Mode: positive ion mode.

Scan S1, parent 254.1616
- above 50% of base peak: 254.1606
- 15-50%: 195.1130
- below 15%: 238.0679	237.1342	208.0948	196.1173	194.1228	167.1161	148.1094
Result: Tentatively Verpacamide A, NC(N)=NCCCC1NC(=O)C2CCCN2C1=O or a related isomer (C11H19N5O2, [M+H]+). Class: Carboxylic acids and derivatives. Retention 0.5 min.
Annotated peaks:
- m/z 254.1606 precursor
- m/z 237.1342 C11H17N4O2+ (NH3 lost)
- m/z 195.1130 C10H15N2O2+ (CH5N3 lost)
- m/z 167.1161 C9H15N2O+ (C2H5N3O lost)
Candidates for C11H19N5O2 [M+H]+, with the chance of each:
- Verpacamide A, NC(N)=NCCCC1NC(=O)C2CCCN2C1=O (0.56)
- other (0.44)

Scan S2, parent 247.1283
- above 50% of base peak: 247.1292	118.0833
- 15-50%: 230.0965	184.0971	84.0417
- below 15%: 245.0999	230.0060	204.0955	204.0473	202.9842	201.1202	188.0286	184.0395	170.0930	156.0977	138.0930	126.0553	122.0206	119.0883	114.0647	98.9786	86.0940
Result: Best ion formula, uncertain: C10H19N2O5+. This scan alone may not settle the call. Retention 0.6 min.

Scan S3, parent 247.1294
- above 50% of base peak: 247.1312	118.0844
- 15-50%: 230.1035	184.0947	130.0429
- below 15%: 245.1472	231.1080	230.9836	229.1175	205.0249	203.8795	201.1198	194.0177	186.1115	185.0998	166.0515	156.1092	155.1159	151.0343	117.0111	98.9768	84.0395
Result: Losses from the precursor: H2O to 229.1175, C5H7NO3 to 118.0844. Ranked ion formulas (unconfirmed): C10H19N2O5+ 0.84. If right, neutral C10H18N2O5, [M+H]+. If C10H19N2O5+: peaks explained: 229.1175 C10H17N2O4+, 201.1198 C9H17N2O3+, 186.1115 C9H16NO3+, 184.0947 C9H14NO3+, 155.1159 C8H15N2O+, 151.0343 C3H7N2O5+, 118.0844 C5H12NO2+. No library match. Retention 0.6 min.

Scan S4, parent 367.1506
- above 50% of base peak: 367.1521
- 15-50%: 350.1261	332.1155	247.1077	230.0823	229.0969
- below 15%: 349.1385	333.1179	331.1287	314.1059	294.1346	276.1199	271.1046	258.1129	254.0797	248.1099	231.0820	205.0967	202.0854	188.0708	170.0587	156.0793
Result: Losses from the precursor: H2O to 349.1385, 2 H2O to 331.1287, C6H10O5 to 205.0967. Ranked ion formulas (unconfirmed): C14H27N2O7S+ 0.35. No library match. Retention 0.6 min.

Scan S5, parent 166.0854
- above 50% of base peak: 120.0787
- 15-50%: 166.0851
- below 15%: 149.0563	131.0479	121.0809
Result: Composition C9H12NO2+; not identified further. Retention 0.6 min.
Annotated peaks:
- m/z 166.0851 precursor
- m/z 120.0787 C8H10N+ (CH2O2 lost)
Candidates, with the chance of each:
- Cinnamic acid, O=C(O)C=Cc1ccccc1 as [M+NH4]+ (0.30)
- Phenylalanine, NC(Cc1ccccc1)C(=O)O as [M+H]+ (0.08)
- other (0.62)

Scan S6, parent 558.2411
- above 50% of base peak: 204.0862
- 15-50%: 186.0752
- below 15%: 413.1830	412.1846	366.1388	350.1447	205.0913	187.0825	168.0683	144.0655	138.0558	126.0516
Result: Likely formula C22H39NO15 ([M+H]+, ion C22H40NO15+). This scan alone may not settle the call. Retention 0.7 min.
Annotated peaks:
- m/z 366.1388 C14H24NO10+
- m/z 350.1447 C14H24NO9+
- m/z 204.0862 C8H14NO5+
- m/z 186.0752 C8H12NO4+
- m/z 144.0655 C6H10NO3+
Candidates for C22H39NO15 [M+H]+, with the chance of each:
- COC1C(CO)OC(OC2C(O)C(CO)OC(O)C2NC(C)=O)C(OC2OC(C)C(O)C(O)C2OC)C1O (0.12)
- COCC1OC(OC2C(NC(C)=O)C(O)OC(CO)C2OC2OC(C)C(O)C(O)C2O)C(O)C(O)C1OC (0.03)
- other (0.85)

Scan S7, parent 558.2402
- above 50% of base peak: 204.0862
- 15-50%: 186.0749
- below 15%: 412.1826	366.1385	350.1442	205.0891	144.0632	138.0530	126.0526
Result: Likely formula C22H39NO15 ([M+H]+, ion C22H40NO15+). This scan alone may not settle the call. Retention 0.7 min.
Annotated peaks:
- m/z 412.1826 C16H30NO11+
- m/z 366.1385 C14H24NO10+
- m/z 350.1442 C14H24NO9+
- m/z 204.0862 C8H14NO5+
- m/z 186.0749 C8H12NO4+
- m/z 138.0530 C7H8NO2+
- m/z 126.0526 C6H8NO2+
Candidates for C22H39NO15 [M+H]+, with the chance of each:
- COC1C(CO)OC(OC2C(O)C(CO)OC(O)C2NC(C)=O)C(OC2OC(C)C(O)C(O)C2OC)C1O (0.13)
- COCC1OC(OC2C(NC(C)=O)C(O)OC(CO)C2OC2OC(C)C(O)C(O)C2O)C(O)C(O)C1OC (0.04)
- other (0.83)

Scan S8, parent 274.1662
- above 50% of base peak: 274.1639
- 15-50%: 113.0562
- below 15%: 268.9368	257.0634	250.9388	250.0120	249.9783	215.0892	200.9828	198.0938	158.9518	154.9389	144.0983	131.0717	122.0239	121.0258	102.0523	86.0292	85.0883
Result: No formula scored well. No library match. Retention 0.7 min.

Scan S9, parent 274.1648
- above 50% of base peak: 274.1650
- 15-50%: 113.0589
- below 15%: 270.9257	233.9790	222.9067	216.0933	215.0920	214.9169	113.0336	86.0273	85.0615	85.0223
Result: Losses from the precursor: C3H9N to 215.0920. Ranked ion formulas (unconfirmed): C13H24NO5+ 0.19. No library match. Retention 0.7 min.

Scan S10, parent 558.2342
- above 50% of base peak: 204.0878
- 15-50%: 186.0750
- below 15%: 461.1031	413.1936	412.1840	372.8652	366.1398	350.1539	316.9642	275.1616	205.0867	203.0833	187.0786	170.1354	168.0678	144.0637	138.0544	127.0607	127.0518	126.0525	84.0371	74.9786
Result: Likely formula C22H39NO15 ([M+H]+, ion C22H40NO15+). Retention 0.7 min.

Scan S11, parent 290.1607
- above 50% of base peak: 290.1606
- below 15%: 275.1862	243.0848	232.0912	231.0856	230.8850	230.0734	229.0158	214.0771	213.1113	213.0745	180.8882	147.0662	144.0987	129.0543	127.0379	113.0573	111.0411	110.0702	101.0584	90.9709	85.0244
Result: A weak lead: CAR 6:1;O2, C13H23NO6, [M+H]+. Retention 0.8 min.
Annotated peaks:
- m/z 290.1606 precursor
- m/z 231.0856 C10H15O6+ (C3H9N lost)
- m/z 213.1113 C11H17O4+ (C2H7NO2 lost)
- m/z 213.0745 C10H13O5+ (C3H11NO lost)
- m/z 129.0543 C6H9O3+
- m/z 127.0379 C6H7O3+
- m/z 113.0573 C6H9O2+
- m/z 101.0584 C5H9O2+

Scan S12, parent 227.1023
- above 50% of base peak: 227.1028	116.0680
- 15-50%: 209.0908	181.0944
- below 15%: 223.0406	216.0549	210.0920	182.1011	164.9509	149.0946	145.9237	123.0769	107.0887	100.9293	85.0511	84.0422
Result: Composition C10H15N2O4+; not identified further. This scan alone may not settle the call. Retention 0.8 min.

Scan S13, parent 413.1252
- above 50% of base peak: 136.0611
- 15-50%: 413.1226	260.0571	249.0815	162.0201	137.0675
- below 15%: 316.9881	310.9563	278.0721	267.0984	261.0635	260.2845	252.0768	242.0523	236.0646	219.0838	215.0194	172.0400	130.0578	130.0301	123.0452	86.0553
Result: Likely formula C15H20N6O6S ([M+H]+, ion C15H21N6O6S+). This scan alone may not settle the call. Retention 0.8 min.
Annotated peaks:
- m/z 413.1226 precursor
- m/z 278.0721 C12H12N3O5+
- m/z 261.0635 C8H13N4O4S+
- m/z 249.0815 C7H13N4O6+
- m/z 236.0646 C10H10N3O4+
- m/z 162.0201 C5H8NO3S+
- m/z 130.0301 C5H8NOS+
Candidates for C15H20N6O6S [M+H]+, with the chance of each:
- CC(=O)NC(CSCC1OC(n2cnc3c(N)ncnc32)C(O)C1O)C(=O)O (in silico) (0.19)
- other (0.81)

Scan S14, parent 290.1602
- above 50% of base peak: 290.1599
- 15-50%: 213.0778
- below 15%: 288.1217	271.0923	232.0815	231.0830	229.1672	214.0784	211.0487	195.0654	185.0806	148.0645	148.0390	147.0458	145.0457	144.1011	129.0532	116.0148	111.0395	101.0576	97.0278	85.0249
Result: Composition C13H24NO6+; not identified further. This scan alone may not settle the call. Retention 0.8 min.

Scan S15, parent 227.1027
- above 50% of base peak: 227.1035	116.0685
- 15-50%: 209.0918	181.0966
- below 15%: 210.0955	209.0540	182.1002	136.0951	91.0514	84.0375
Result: Tentatively PyroGlu-Pro, O=C1CCC(C(=O)N2CCCC2C(=O)O)N1 or a related isomer (C10H14N2O4, [M+H]+). Retention 0.8 min.
Annotated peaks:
- m/z 227.1035 precursor
- m/z 209.0918 C10H13N2O3+ (H2O lost)
- m/z 181.0966 C9H13N2O2+ (CH2O2 lost)
- m/z 116.0685 C5H10NO2+
Candidates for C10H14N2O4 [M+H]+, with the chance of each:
- PyroGlu-Pro, O=C1CCC(C(=O)N2CCCC2C(=O)O)N1 (0.51)
- CC1=NC(C(=O)N2CCCC2C(=O)O)CO1 (0.05)
- Cyclo(Pro-Glu), O=C(O)CCC1NC(=O)C2CCCN2C1=O (0.03)
- other (0.41)

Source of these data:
Organism: Homo sapiens
MS platform: maXis
Material: urine
Clinical group: healthy
Title: DrugMetabolism
